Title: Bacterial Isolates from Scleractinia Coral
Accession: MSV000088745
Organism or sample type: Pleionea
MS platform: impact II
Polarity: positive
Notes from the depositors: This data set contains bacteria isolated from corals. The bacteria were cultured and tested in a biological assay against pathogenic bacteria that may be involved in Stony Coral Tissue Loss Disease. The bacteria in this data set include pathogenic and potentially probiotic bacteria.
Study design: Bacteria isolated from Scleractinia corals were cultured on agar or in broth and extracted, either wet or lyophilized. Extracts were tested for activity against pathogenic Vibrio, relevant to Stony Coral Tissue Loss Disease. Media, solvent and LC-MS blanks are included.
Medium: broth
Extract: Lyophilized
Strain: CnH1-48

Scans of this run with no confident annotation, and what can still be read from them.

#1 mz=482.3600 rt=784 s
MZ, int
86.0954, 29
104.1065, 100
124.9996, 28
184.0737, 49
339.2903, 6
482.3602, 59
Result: Likely the lipid LPC O-16:0 (C24H52NO6P, [M+H]+).
Peak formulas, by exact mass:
- 86.0954 = C5H12N+
- 104.1065 = C5H14NO+
- 124.9996 = C2H6O4P+
- 482.3602 = C24H53NO6P+ (precursor)

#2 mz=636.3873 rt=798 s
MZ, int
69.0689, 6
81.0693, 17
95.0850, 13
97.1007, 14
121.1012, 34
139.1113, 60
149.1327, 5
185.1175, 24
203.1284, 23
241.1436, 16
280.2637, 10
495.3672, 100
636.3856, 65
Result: A weak lead: PE 26:2;O2, C31H58NO10P, [M+H]+.
Peak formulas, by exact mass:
- 69.0689 = C5H9+
- 81.0693 = C6H9+
- 95.0850 = C7H11+
- 97.1007 = C7H13+
- 121.1012 = C9H13+
- 139.1113 = C9H15O+
- 149.1327 = C11H17+
- 203.1284 = C13H17NO+•
- 241.1436 = C13H21O4+
- 280.2637 = C18H34NO+
- 495.3672 = C29H51O6+
- 636.3856 = C31H59NO10P+ (precursor)

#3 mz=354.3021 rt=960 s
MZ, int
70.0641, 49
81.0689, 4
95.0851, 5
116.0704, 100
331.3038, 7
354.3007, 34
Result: [M+H]+ of C21H39NO3; probably N-Palmitoyl proline, CCCCCCCCCCCCCCCC(=O)N1CCCC1C(=O)O or a near isomer.
Structure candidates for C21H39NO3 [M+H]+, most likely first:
- N-Palmitoyl proline, CCCCCCCCCCCCCCCC(=O)N1CCCC1C(=O)O 78%
- not listed 22%
Peak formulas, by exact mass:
- 70.0641 = C4H8N+
- 81.0689 = C6H9+
- 95.0851 = C7H11+
- 116.0704 = C5H10NO2+
- 354.3007 = C21H40NO3+ (precursor)

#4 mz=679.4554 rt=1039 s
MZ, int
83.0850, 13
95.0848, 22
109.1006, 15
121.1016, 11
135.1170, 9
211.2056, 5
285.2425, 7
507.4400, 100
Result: By mass alone: 135.1170 C10H15+, 109.1006 C8H13+, 95.0848 C7H11+, 83.0850 C6H11+. No formula scored well. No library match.

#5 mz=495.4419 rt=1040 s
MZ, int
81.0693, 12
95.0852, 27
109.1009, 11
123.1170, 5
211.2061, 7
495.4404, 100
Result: Best ion formula, uncertain: C31H59O4+.
Peak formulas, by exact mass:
- 81.0693 = C6H9+
- 95.0852 = C7H11+
- 109.1009 = C8H13+
- 123.1170 = C9H15+
- 495.4404 = C31H59O4+ (precursor)

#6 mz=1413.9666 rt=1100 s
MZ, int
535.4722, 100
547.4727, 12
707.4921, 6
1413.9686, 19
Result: Composition C74H143O20P2+; not identified further. This ion alone may not settle the call. Much of the strong signal is not assigned to this ion.

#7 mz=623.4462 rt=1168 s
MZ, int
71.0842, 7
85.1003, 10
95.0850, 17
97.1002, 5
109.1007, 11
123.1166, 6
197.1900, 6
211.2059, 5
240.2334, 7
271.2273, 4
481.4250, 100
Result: By mass alone: 123.1166 C9H15+, 109.1007 C8H13+, 95.0850 C7H11+, 85.1003 C6H13+, 71.0842 C5H11+. No formula scored well. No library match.

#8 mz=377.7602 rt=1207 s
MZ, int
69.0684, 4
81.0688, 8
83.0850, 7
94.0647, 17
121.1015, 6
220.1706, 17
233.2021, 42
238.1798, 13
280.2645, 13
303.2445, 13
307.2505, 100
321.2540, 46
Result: By mass alone: 121.1015 C9H13+, 94.0647 C6H8N+, 83.0850 C6H11+, 81.0688 C6H9+. No formula scored well. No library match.

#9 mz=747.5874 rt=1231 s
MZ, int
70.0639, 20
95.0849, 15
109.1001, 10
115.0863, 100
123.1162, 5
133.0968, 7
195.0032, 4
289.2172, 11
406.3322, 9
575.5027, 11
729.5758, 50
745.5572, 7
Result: Mass differences fit H2O to 729.5758. By mass alone: 123.1162 C9H15+, 115.0863 C5H11N2O+, 109.1001 C8H13+, 95.0849 C7H11+, 70.0639 C4H8N+. No formula scored well. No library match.

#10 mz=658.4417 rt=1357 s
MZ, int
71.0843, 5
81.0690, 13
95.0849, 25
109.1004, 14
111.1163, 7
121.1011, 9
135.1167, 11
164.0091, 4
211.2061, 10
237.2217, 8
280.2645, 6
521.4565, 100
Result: Likely the lipid PE 28:0 (C33H66NO8P, [M+Na]+).
Peak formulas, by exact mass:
- 71.0843 = C5H11+
- 81.0690 = C6H9+
- 95.0849 = C7H11+
- 109.1004 = C8H13+
- 111.1163 = C8H15+
- 121.1011 = C9H13+
- 135.1167 = C10H15+
